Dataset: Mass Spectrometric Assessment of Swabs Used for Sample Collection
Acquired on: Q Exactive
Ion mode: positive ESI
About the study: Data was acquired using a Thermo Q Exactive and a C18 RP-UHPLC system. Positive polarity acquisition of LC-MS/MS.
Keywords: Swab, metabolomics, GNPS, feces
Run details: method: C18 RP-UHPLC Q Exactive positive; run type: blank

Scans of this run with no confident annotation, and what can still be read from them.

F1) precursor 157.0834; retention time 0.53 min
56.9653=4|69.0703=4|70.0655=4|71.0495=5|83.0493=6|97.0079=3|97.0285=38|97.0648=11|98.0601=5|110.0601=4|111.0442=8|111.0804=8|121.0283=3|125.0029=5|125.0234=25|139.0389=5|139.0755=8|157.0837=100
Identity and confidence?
Low-mass fragments fit 111.0442 C6H7O2+, 110.0601 C6H8NO+, 98.0601 C5H8NO+, 97.0285 C5H5O2+, 83.0493 C5H7O+.

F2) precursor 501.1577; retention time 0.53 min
127.0366=2 C4H8NaO3+|169.0474=2 C6H10NaO4+|173.0419=1 C5H10NaO5+|185.0417=1 C6H10NaO5+|206.0551=8 C9H11NaO4+•|207.0626=5 C9H12NaO4+|215.0522=1|229.0686=2 C8H14NaO6+|317.0843=24 C11H18NaO9+|318.0882=2|369.1157=4 C15H22NaO9+|471.1492=1|501.1583=100 C20H30NaO13+ (precursor)
Best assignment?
[M+Na]+ of C20H30O13; a weak lead is COc1cc(OC)c(OC2OC(COC3OCC(O)(CO)C3O)C(O)C(O)C2O)c(OC)c1 or something close to it. Likely class: Organooxygen compounds.

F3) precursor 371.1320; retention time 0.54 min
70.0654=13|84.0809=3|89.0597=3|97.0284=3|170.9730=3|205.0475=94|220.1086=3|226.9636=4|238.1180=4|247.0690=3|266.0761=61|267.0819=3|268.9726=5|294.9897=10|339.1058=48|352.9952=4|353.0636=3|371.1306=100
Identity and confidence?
Mass differences fit CH4O to 339.1058. Low-mass fragments fit 70.0654 C4H8N+.

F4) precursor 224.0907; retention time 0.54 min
70.0654=4 C4H8N+|87.0441=4 C4H7O2+|95.0490=4 C6H7O+|122.0597=4 C7H8NO+|132.0808=21 C9H10N+ loss of C2H4O4|134.0598=4 C8H8NO+ loss of C3H6O3|150.0911=4 C9H12NO+ loss of C2H2O3|164.0707=5 C9H10NO2+ loss of C2H4O2|165.0547=3 C9H9O3+ loss of C2H5NO|166.0863=3 C9H12NO2+ loss of C2H2O2|167.0701=10 C9H11O3+ loss of C2H3NO|178.0721=10|178.0860=41 C10H12NO2+ loss of CH2O2|196.0969=3 C10H14NO3+ loss of CO|206.0786=17|206.1178=5|207.0992=5|224.0904=100 C11H14NO4+ (precursor)
What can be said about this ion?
Likely formula C11H13NO4 ([M+H]+, ion C11H14NO4+).
Chance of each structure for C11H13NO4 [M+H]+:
- 0.13 2-[[carboxy(phenyl)methyl]amino]propanoic acid, CC(NC(C(=O)O)c1ccccc1)C(=O)O
- 0.87 something else

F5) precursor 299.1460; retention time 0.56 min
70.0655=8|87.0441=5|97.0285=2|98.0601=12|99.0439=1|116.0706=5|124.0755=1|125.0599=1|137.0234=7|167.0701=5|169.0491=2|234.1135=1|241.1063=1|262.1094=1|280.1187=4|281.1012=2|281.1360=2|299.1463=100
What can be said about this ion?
Mass differences fit H2O to 281.1360. Low-mass fragments fit 124.0755 C7H10NO+, 116.0706 C5H10NO2+, 99.0439 C5H7O2+, 98.0601 C5H8NO+, 97.0285 C5H5O2+, 87.0441 C4H7O2+, 70.0655 C4H8N+.

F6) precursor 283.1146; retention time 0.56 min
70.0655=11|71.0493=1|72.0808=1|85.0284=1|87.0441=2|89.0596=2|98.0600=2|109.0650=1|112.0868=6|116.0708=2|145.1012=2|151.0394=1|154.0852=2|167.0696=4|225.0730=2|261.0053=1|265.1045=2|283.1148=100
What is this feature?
Ranked ion formulas (unconfirmed): C10H15N6O4+ 0.89. If right, neutral C10H14N6O4, [M+H]+. If C10H15N6O4+: fragments: 265.1045 C10H13N6O3+, 225.0730 C7H9N6O3+, 116.0708 C5H10NO2+, 112.0868 C5H10N3+, 98.0600 C5H8NO+, 89.0596 C4H9O2+, 87.0441 C4H7O2+, 85.0284 C4H5O2+, 72.0808 C4H10N+, 71.0493 C4H7O+, 70.0655 C4H8N+. Mass differences fit H2O to 265.1045.

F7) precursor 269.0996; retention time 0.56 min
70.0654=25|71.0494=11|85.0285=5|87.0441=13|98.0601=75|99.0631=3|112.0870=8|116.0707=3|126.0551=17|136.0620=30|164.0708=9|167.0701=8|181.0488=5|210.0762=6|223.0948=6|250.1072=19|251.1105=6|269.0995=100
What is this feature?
Low-mass fragments fit 136.0620 C5H6N5+, 126.0551 C6H8NO2+, 112.0870 C5H10N3+, 98.0601 C5H8NO+, 87.0441 C4H7O2+, 85.0285 C4H5O2+, 71.0494 C4H7O+, 70.0654 C4H8N+.

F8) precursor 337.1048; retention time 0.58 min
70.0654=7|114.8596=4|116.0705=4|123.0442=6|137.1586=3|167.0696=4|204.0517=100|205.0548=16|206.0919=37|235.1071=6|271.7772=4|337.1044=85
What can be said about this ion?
Low-mass fragments fit 123.0442 C7H7O2+, 70.0654 C4H8N+.

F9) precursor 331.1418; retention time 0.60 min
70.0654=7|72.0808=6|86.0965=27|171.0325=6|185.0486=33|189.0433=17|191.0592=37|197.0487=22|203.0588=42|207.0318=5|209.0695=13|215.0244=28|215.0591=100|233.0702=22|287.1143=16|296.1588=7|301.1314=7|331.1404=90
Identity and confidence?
Low-mass fragments fit 86.0965 C5H12N+, 72.0808 C4H10N+, 70.0654 C4H8N+.

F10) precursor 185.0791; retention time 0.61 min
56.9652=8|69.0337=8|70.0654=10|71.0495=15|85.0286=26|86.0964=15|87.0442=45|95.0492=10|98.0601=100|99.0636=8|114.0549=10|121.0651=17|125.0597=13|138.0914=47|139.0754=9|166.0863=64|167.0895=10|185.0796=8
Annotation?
Low-mass fragments fit 125.0597 C7H9O2+, 121.0651 C8H9O+, 114.0549 C5H8NO2+, 95.0492 C6H7O+, 87.0442 C4H7O2+, 85.0286 C4H5O2+, 71.0495 C4H7O+, 69.0337 C4H5O+.

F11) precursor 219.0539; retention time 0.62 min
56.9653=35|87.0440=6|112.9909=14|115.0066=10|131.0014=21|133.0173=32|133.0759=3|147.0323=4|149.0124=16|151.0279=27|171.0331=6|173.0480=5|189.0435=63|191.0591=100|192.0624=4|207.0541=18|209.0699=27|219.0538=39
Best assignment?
Reads as calcium adduct ion (CaC7H15O5+).

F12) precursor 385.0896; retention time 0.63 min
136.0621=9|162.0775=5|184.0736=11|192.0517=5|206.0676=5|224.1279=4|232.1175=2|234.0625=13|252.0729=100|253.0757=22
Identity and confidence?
Low-mass fragments fit 162.0775 C7H8N5+, 136.0621 C5H6N5+.

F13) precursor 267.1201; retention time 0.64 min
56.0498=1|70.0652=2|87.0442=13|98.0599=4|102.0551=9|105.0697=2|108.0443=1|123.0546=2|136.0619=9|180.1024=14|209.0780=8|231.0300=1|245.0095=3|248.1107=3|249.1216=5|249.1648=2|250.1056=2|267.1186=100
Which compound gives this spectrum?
Low-mass fragments fit 136.0619 C5H6N5+, 108.0443 C6H6NO+, 105.0697 C8H9+, 102.0551 C4H8NO2+, 98.0599 C5H8NO+, 87.0442 C4H7O2+, 70.0652 C4H8N+, 56.0498 C3H6N+.

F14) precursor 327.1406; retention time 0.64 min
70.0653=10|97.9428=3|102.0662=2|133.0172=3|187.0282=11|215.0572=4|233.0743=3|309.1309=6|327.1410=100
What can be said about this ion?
Mass differences fit H2O to 309.1309. Low-mass fragments fit 102.0662 C3H8N3O+, 70.0653 C4H8N+.

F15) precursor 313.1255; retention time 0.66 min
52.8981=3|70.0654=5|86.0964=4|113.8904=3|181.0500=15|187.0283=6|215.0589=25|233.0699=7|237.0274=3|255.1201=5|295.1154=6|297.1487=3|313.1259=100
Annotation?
Mass differences fit H2O to 295.1154. Low-mass fragments fit 86.0964 C5H12N+, 70.0654 C4H8N+.

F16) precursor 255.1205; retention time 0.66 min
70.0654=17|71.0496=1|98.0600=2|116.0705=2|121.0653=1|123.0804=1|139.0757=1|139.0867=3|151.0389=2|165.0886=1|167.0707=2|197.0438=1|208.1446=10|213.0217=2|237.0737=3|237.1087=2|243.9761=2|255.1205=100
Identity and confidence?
Low-mass fragments fit 139.0867 C7H11N2O+, 116.0705 C5H10NO2+, 98.0600 C5H8NO+, 71.0496 C4H7O+, 70.0654 C4H8N+.

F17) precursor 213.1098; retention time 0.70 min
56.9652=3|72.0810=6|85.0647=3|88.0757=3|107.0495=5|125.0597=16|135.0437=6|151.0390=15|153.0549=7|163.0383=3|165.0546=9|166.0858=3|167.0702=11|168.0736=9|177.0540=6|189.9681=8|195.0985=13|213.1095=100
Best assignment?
Mass differences fit H2O to 195.0985. Low-mass fragments fit 153.0549 C8H9O3+, 88.0757 C4H10NO+, 85.0647 C5H9O+, 72.0810 C4H10N+.

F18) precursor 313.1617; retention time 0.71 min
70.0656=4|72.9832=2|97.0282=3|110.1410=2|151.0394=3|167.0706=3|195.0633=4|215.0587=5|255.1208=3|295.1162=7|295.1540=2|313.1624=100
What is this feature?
Low-mass fragments fit 97.0282 C5H5O2+, 70.0656 C4H8N+.

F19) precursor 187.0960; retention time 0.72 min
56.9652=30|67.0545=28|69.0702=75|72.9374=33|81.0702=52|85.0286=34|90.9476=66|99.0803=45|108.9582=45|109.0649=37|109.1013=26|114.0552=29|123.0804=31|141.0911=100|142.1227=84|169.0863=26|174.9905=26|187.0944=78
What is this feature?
Mass differences fit H2O to 169.0863, CH2O2 to 141.0911, CH2O2 + H2O to 123.0804. Low-mass fragments fit 169.0863 C9H13O3+, 141.0911 C8H13O2+, 123.0804 C8H11O+, 114.0552 C5H8NO2+, 109.1013 C8H13+, 109.0649 C7H9O+, 99.0803 C6H11O+, 85.0286 C4H5O2+, 81.0702 C6H9+, 69.0702 C5H9+, 67.0545 C5H7+.

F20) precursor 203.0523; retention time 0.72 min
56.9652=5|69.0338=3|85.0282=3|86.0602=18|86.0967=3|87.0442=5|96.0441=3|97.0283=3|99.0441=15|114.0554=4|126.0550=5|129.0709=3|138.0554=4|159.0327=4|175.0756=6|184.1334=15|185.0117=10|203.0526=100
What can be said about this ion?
Low-mass fragments fit 126.0550 C6H8NO2+, 96.0441 C5H6NO+, 87.0442 C4H7O2+.

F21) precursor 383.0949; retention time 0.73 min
50.9239=1|92.8581=2|135.9638=2|167.0706=1 C9H11O3+|175.1498=1|184.0742=2|185.0420=27 C6H10NaO5+|221.0422=15 C9H10NaO5+|252.0713=2|383.0949=100 C15H20NaO10+ (precursor)
What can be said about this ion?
Likely COc1cc(C(=O)OC2OC(CO)C(O)C(O)C2O)cc(O)c1OC or a close isomer (C15H20O10, [M+Na]+).
Chance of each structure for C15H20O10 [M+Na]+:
- 0.11 Benzoic acid + 1O, 2MeO, O-Hex, COc1cc(C(=O)OC2OC(CO)C(O)C(O)C2O)cc(OC)c1O
- 0.10 Glucosyringic acid, COc1cc(C(=O)O)cc(OC)c1OC1OC(CO)C(O)C(O)C1O
- 0.05 COc1cc(C(=O)OC2OC(CO)C(O)C(O)C2O)cc(O)c1OC
- 0.74 something else

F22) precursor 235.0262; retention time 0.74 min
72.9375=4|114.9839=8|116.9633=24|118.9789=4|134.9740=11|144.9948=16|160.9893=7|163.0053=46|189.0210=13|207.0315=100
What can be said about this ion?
Reads as iron adduct ion (FeC8H14NO2Na+).

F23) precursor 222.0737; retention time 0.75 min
69.0703=3|132.9036=4|135.0796=3|144.0809=5|149.0964=2|161.0597=9|163.0392=3|163.0757=4|164.0685=3|165.0919=3|175.0758=4|176.1067=4|182.7861=2|198.9689=3|204.0633=100 C9H11NNaO3+ loss of H2O|204.1018=2|212.9157=3|222.0737=63 C9H13NNaO4+ (precursor)
Which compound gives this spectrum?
Ion formula probably C9H13NNaO4+. This ion alone may not settle the call.

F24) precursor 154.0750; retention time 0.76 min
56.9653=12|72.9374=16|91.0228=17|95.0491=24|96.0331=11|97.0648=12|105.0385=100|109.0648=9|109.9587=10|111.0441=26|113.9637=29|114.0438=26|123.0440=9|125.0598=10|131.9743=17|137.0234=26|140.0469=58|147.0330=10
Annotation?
Low-mass fragments fit 125.0598 C7H9O2+, 123.0440 C7H7O2+, 111.0441 C6H7O2+, 109.0648 C7H9O+, 97.0648 C6H9O+, 95.0491 C6H7O+.

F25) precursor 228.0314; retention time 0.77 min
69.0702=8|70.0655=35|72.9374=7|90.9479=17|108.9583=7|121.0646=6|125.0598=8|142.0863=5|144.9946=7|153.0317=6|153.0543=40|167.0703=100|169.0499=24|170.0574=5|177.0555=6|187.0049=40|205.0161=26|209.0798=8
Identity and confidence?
Reads as iron adduct ion (FeC8H14NO3+).
